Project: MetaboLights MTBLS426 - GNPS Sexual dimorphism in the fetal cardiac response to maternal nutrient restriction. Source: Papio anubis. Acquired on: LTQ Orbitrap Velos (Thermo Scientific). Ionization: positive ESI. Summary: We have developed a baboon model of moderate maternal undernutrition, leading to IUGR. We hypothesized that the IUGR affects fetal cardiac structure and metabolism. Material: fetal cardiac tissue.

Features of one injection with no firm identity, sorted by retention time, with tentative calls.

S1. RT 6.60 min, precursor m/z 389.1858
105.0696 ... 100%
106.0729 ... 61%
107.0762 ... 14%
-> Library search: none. Tentative formulas, best first: C24H25N2O3+ 0.31. By mass alone: 105.0696 C8H9+.

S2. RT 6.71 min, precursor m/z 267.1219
91.0388 ... 16% "C3H7O3+ (C11H12O2 lost)"
93.0691 ... 10% "C7H9+ (C7H10O5 lost)"
105.0700 ... 14% "C8H9+ (C6H10O5 lost)"
111.0440 ... 33% "C6H7O2+ (C8H12O3 lost)"
119.0490 ... 70% "C8H7O+ (C6H12O4 lost)"
121.0647 ... 100% "C8H9O+ (C6H10O4 lost)"
121.1522 ... 7%
129.0545 ... 38% "C6H9O3+ (C8H10O2 lost)"
224.9786 ... 65%
239.1173 ... 13%
249.1487 ... 17%
249.1848 ... 18%
261.0529 ... 7%
-> Tentative composition C14H19O5+. (p = 0.59)

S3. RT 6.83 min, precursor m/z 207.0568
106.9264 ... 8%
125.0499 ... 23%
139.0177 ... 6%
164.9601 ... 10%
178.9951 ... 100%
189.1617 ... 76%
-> Ion formula C12H12ClO+; adduct and structure open. This scan alone may not settle the call. Some main peaks are unassigned, so the spectrum may be mixed.

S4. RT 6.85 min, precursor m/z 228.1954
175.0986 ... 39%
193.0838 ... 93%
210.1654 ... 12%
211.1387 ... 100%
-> Ion formula C13H26NO2+; adduct and structure open. This scan alone may not settle the call. Some main peaks are unassigned, so the spectrum may be mixed.

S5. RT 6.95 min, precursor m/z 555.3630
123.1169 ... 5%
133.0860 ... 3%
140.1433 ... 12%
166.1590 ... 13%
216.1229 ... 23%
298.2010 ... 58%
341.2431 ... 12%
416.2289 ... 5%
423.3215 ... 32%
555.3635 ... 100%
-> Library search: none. Tentative formulas, best first: C29H51N2O8+ 0.57. Under C29H51N2O8+: fragment formulas: 423.3215 C24H43N2O4+, 416.2289 C20H34NO8+, 341.2431 C18H33N2O4+, 298.2010 C16H28NO4+, 216.1229 C10H18NO4+, 166.1590 C11H20N+, 140.1433 C9H18N+, 123.1169 C9H15+. Precursor loses C5H8O4 to 423.3215.

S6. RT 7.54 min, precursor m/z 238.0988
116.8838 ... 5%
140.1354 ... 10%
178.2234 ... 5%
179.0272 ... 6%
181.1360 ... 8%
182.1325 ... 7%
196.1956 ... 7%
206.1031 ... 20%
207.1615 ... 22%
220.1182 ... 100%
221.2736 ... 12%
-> Ion formula C13H17ClNO+; adduct and structure open. This scan alone may not settle the call. Some main peaks are unassigned, so the spectrum may be mixed.

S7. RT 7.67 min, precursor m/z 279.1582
97.9714 ... 5%
123.1180 ... 6%
139.0743 ... 5% "C8H11O2+ (C8H12O2 lost)"
149.0229 ... 22% "C8H5O3+ (C8H18O lost)"
173.8495 ... 5%
261.2214 ... 7%
279.1561 ... 100% "C16H23O4+ precursor"
-> Likely formula C16H22O4 ([M+H]+, ion C16H23O4+). This scan alone may not settle the call. (p = 0.92).
Chance of each structure for C16H22O4 [M+H]+: 0.45 Dibutyl phthalate, CCCCOC(=O)c1ccccc1C(=O)OCCCC; 0.05 Diisobutyl phthalate, CC(C)COC(=O)c1ccccc1C(=O)OCC(C)C; 0.50 not listed

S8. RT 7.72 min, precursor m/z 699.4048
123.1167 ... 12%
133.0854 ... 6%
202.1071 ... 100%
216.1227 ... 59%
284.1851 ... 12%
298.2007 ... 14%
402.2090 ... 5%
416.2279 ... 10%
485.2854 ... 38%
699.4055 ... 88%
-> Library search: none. Tentative formulas, best first: C35H59N2O12+ 0.11. By mass alone: 123.1167 C9H15+.

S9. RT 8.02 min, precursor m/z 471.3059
102.0910 ... 99% "C5H12NO+"
123.1166 ... 21% "C9H15+"
184.1696 ... 9% "C11H22NO+"
302.1965 ... 5% "C15H28NO5+ (C9H15NO2 lost)"
424.3053 ... 8%
471.3059 ... 100% "C24H43N2O7+ precursor"
-> Likely formula C24H42N2O7 ([M+H]+, ion C24H43N2O7+). (p = 0.78)

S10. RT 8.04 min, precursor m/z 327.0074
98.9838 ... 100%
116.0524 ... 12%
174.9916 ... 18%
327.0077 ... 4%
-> Tentative composition C9H19Cl3O4P+. Class: Organic phosphoric acids and derivatives. (p = 0.70).
Chance of each structure for C9H18Cl3O4P [M+H]+: 0.30 Tris(1-chloro-2-propyl)phosphate, CC(CCl)OP(=O)(OC(C)CCl)OC(C)CCl; 0.70 not listed

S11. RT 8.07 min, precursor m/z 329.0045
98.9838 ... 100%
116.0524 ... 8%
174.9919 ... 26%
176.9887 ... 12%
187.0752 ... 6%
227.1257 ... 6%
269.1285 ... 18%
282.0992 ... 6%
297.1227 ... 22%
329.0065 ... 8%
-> Tentative composition C9H19Cl3O4P+. What was isolated is the M+2 isotope of that ion. (p = 0.57)

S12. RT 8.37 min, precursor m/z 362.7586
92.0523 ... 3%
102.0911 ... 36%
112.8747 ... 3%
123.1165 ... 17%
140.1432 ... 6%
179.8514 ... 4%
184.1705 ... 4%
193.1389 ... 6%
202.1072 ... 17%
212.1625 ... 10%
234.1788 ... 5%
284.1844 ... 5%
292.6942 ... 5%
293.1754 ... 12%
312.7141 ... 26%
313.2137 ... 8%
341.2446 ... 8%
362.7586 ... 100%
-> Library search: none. No confident formula. By mass alone: 140.1432 C9H18N+, 123.1165 C9H15+.

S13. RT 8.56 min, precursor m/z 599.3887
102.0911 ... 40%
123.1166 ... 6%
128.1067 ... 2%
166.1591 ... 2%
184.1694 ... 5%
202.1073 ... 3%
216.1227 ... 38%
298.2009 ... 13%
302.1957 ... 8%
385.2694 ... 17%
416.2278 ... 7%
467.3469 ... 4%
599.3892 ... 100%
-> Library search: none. Tentative formulas, best first: C31H55N2O9+ 0.44. By mass alone: 123.1166 C9H15+.

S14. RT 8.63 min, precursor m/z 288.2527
106.0860 ... 100% "C4H12NO2+ (C12H22O lost)"
227.2003 ... 33% "C14H27O2+ (C2H7NO lost)"
270.2415 ... 5% "C16H32NO2+ (H2O lost)"
288.2530 ... 58% "C16H34NO3+ precursor"
-> [M+H]+ of C16H33NO3; probably Lauryl diethanolamide, CCCCCCCCCCCC(=O)N(CCO)CCO or a near isomer. (p = 0.83).
Chance of each structure for C16H33NO3 [M+H]+: 0.43 Lauryl diethanolamide, CCCCCCCCCCCC(=O)N(CCO)CCO; 0.57 not listed

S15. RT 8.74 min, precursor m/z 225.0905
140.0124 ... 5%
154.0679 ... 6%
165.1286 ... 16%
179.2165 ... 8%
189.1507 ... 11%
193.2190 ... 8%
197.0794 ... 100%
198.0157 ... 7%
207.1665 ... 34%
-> Ion formula C15H13O2+; adduct and structure open. This scan alone may not settle the call. Some main peaks are unassigned, so the spectrum may be mixed.

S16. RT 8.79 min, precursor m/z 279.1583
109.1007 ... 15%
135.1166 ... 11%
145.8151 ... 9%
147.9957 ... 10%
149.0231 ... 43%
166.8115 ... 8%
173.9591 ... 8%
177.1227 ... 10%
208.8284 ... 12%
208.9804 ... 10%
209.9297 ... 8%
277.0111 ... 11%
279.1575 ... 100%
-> Likely formula C16H22O4 ([M+H]+, ion C16H23O4+).

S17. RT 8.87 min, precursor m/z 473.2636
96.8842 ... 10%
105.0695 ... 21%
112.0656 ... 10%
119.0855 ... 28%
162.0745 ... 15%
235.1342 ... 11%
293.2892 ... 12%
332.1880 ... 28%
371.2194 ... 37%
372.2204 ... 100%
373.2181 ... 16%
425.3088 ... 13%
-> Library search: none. No confident formula. By mass alone: 119.0855 C9H11+, 105.0695 C8H9+.

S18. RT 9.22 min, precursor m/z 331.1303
98.9839 ... 3% "H4O4P+"
101.0592 ... 6% "C5H9O2+"
175.0152 ... 70% "C6H8O4P+ (C9H16O2 lost)"
227.0464 ... 5% "C10H12O4P+ (C5H12O2 lost)"
231.0780 ... 21% "C10H16O4P+ (C5H8O2 lost)"
275.0677 ... 20% "C11H16O6P+ (C4H8 lost)"
331.1300 ... 100% "C15H24O6P+ precursor"
-> Tentative composition C15H24O6P+. (p = 0.50).
Chance of each structure for C15H23O6P [M+H]+: 0.15 CCCCOP(=O)(OCC1(CO)COC1)Oc1ccccc1 (in silico); 0.85 not listed

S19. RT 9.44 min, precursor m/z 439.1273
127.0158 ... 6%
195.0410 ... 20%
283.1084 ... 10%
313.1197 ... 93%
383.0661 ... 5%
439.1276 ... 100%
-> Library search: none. Tentative formulas, best first: C24H24O6P+ 0.17.

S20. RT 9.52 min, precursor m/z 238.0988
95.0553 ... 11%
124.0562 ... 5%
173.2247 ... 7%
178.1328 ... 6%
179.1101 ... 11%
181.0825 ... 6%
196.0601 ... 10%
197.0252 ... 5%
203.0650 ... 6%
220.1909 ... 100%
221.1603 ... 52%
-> Ion formula C13H17ClNO+; adduct and structure open. This scan alone may not settle the call. Some main peaks are unassigned, so the spectrum may be mixed.

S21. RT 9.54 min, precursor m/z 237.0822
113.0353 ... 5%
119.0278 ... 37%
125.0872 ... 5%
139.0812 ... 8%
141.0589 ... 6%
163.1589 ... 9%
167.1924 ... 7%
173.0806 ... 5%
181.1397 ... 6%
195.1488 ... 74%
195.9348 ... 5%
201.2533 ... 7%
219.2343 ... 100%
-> Reads as calcium adduct ion (CaC8H21O3S+). This scan alone may not settle the call. (p = 0.91)

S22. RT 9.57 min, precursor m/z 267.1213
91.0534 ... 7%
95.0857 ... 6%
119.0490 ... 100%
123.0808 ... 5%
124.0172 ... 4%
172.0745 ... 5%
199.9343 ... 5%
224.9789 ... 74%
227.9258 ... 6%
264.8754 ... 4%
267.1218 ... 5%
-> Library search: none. No confident formula. By mass alone: 95.0857 C7H11+, 91.0534 C7H7+.
